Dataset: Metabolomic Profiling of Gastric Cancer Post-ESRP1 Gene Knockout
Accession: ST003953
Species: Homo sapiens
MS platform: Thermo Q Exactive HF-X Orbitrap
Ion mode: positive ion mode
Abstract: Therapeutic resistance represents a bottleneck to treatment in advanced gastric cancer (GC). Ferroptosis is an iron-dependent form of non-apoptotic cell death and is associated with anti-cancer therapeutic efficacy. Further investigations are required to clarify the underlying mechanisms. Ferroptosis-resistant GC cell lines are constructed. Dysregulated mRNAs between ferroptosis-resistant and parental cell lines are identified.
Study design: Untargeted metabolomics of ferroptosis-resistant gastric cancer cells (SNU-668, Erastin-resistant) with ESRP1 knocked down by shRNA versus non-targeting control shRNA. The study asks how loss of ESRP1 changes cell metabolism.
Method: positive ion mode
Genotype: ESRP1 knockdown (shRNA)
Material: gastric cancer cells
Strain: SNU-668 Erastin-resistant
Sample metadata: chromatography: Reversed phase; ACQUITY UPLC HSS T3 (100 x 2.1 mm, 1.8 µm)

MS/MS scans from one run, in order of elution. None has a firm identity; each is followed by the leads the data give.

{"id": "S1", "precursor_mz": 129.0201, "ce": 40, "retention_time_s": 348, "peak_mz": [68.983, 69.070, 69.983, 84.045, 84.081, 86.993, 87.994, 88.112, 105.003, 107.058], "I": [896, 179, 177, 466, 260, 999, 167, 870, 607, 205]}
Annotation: Not annotated. The spectrum may be mixed.

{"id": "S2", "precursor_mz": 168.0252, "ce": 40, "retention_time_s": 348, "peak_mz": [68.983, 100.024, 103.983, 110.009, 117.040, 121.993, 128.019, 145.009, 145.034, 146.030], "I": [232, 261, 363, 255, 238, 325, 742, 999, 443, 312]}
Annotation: Likely magnesium adduct ion: MgC4H6N3O3+. Confidence 0.53. The spectrum may be mixed.

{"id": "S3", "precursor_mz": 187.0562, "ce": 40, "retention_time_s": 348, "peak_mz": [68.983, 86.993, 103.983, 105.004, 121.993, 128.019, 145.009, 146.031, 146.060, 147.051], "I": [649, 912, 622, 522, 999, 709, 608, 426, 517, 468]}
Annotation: Neutral losses: C3H6 to 145.009.

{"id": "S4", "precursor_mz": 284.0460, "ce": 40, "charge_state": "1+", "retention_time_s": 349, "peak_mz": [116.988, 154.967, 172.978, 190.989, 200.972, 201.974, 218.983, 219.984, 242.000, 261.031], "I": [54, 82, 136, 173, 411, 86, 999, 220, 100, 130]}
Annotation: Reads as inorganic or metal-containing ion. Confidence 0.80.

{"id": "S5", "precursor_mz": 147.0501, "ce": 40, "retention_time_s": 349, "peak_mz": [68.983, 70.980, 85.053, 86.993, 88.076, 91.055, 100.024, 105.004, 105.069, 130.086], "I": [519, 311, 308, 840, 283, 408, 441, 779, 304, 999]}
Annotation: Likely magnesium adduct ion: MgC4H11O4+. Confidence 0.54.

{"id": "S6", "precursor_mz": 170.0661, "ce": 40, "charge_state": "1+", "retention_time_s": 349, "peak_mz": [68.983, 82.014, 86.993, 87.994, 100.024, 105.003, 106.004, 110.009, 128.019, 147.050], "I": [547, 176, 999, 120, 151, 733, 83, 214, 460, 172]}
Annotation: Likely magnesium adduct ion: MgC6H12NO3+. Confidence 0.86.

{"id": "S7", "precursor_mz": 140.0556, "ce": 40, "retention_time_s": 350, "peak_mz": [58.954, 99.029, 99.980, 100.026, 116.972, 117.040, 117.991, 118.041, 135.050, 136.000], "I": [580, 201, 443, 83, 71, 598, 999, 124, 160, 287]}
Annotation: Likely magnesium adduct ion: MgC5H10NO2+. Confidence 0.67.

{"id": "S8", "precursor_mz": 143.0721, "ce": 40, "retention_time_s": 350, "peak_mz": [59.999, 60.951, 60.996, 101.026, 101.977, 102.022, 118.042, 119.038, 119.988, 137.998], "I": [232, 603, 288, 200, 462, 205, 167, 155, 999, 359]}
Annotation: Unknown. The spectrum may be mixed.

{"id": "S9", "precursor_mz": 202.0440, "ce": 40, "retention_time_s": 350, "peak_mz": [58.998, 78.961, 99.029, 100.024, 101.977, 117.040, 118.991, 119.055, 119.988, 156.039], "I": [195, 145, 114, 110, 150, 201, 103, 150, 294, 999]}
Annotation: The ion is C9H11ClNO2+. The selected precursor is its M+2 isotope peak. The spectrum may be mixed.

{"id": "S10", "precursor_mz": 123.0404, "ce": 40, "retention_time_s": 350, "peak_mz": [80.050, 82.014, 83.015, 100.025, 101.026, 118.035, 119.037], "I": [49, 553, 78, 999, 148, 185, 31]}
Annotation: Likely magnesium adduct ion: MgC4H7N2O+. Confidence 0.75.

{"id": "S11", "precursor_mz": 187.1262, "ce": 40, "charge_state": "1+", "retention_time_s": 350, "peak_mz": [55.055, 68.983, 83.086, 86.993, 88.022, 105.003, 121.993, 128.019, 145.009, 187.126], "I": [111, 65, 258, 96, 999, 60, 117, 63, 59, 488], "label": ["C4H7+ (loss of C5H12N2S)", "", "C6H11+ (loss of C3H8N2S)", "", "C3H6NS+ (loss of C6H13N)", "", "", "", "", "C9H19N2S+ precursor"]}
Annotation: [M+H]+ of C9H18N2S; best candidate, uncertain: 3-cyclohexyl-1,1-dimethylthiourea, CN(C)C(=S)NC1CCCCC1. The call may need more than this one scan. Confidence 0.51.
Candidates for C9H18N2S [M+H]+, with the chance of each: 51% 3-cyclohexyl-1,1-dimethylthiourea, CN(C)C(=S)NC1CCCCC1; 49% none of these

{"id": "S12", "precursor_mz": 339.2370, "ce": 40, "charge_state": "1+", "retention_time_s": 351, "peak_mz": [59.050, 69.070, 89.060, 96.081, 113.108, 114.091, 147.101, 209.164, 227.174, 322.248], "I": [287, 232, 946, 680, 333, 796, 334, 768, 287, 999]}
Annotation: The ion is C16H35O7+. This scan alone may not settle the call. Some main peaks are unassigned, so the spectrum may be mixed.

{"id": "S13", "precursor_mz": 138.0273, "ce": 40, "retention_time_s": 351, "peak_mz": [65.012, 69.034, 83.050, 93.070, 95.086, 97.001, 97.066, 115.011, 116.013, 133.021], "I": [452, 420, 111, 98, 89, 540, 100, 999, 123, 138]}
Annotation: Likely magnesium adduct ion: MgC4H6N2O2+. Confidence 0.51.

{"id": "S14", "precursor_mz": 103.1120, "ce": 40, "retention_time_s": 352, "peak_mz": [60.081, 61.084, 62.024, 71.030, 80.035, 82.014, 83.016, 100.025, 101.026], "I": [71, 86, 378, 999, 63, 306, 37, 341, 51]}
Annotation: Tentative composition C6H15O+. Another ion of the same compound would help confirm this. Some main peaks are unassigned, so the spectrum may be mixed. The spectrum may be mixed.

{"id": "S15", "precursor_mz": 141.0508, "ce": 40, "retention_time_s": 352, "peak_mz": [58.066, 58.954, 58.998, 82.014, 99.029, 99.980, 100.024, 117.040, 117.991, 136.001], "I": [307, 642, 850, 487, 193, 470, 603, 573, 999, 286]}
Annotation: Likely magnesium adduct ion: MgC4H9N2O2+. Confidence 0.75. The spectrum may be mixed.

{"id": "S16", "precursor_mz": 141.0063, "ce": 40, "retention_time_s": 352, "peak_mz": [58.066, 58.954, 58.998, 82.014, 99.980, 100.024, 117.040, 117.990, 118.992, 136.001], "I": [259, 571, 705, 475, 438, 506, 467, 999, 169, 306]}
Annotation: Likely magnesium adduct ion: MgC4H6N2Cl+. Confidence 0.73.

{"id": "S17", "precursor_mz": 200.0470, "ce": 40, "retention_time_s": 352, "peak_mz": [76.964, 99.980, 117.039, 117.991, 118.065, 119.073, 136.001, 154.042, 155.043, 200.044], "I": [122, 114, 65, 207, 117, 107, 73, 999, 60, 62], "label": ["", "", "", "", "C8H8N+ (loss of CH3ClO2)", "C8H9N+•", "", "C8H9ClN+ (loss of CH2O2)", "", ""]}
Annotation: [M+H]+ of C9H10ClNO2; best candidate, uncertain: Fenclonine, NC(Cc1ccc(Cl)cc1)C(=O)O. Confidence 0.54.
Candidates for C9H10ClNO2 [M+H]+, with the chance of each: 54% Fenclonine, NC(Cc1ccc(Cl)cc1)C(=O)O; 7% 2-Chloro-phenylalanine, NC(Cc1ccccc1Cl)C(=O)O; 5% 3-chloro-phenylalanine, NC(Cc1cccc(Cl)c1)C(=O)O; 34% none of these

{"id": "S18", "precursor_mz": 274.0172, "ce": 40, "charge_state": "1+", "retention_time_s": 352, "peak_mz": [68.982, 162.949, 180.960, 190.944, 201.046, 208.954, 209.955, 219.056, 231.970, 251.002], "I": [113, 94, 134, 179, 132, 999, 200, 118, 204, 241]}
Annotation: Reads as inorganic or metal-containing ion. Confidence 0.80.

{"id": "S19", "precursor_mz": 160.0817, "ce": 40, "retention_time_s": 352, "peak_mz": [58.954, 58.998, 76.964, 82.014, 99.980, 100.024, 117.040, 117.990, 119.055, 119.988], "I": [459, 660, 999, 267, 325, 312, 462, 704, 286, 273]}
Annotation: Likely magnesium adduct ion: MgC5H14NO3+. Confidence 0.57. The spectrum may be mixed.

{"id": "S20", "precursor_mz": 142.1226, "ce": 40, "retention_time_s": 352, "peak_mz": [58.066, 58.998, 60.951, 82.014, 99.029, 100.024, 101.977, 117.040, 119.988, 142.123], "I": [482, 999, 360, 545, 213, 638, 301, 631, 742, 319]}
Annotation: Tentative composition C8H16NO+. The call may need more than this one scan. Some main peaks are unassigned, so the spectrum may be mixed. The spectrum may be mixed.

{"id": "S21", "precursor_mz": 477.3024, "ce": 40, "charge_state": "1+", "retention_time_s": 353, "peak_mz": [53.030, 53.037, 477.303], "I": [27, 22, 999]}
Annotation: The ion is C22H46NaO9+. Another ion of the same compound would help confirm this.

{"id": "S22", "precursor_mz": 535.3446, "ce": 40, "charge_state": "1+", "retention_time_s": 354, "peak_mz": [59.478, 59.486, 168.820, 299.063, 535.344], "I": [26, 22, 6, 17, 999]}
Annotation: Reads as siloxane background ion. This scan alone may not settle the call. Confidence 0.93.

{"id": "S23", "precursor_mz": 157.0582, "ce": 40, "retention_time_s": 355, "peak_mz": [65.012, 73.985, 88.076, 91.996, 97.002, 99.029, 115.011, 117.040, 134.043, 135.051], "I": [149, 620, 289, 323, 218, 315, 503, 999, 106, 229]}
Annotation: Likely magnesium adduct ion: MgC5H11NO3+. Confidence 0.92.

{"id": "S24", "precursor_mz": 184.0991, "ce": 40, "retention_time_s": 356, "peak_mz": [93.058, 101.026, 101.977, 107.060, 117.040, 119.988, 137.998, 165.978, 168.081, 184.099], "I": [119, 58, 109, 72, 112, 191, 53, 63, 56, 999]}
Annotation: Small ions: 107.060 C6H7N2+. The spectrum may be mixed.

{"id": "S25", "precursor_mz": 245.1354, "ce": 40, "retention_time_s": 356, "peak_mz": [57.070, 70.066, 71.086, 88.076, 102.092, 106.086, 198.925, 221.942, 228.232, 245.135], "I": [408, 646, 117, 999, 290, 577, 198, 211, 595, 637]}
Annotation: Small ions: 106.086 C4H12NO2+, 71.086 C5H11+, 57.070 C4H9+.

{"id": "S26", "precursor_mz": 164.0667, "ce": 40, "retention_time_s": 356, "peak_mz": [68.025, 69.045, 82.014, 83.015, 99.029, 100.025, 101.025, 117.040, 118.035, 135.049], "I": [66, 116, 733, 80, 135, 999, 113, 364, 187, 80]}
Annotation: Likely magnesium adduct ion: MgC6H10N3O+. Confidence 0.77.

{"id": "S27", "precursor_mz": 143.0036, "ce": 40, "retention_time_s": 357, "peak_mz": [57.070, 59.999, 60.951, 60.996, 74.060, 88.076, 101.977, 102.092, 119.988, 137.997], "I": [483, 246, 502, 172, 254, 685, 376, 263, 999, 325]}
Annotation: Unknown. The spectrum may be mixed.

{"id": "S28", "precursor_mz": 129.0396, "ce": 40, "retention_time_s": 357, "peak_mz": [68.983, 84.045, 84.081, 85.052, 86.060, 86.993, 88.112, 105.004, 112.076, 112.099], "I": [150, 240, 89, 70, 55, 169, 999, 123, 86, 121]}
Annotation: Likely magnesium adduct ion: MgC4H9O3+. This scan alone may not settle the call. Confidence 0.90.

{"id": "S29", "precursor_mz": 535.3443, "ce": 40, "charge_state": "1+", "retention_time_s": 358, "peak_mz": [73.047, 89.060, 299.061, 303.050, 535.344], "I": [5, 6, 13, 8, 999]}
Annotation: The ion is C25H52NaO10+. Another ion of the same compound would help confirm this.

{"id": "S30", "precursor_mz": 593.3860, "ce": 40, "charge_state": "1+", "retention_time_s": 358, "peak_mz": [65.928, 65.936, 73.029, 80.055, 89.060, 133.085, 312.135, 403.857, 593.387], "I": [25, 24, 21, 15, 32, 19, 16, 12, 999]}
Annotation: The ion is C28H58NaO11+. Another ion of the same compound would help confirm this.
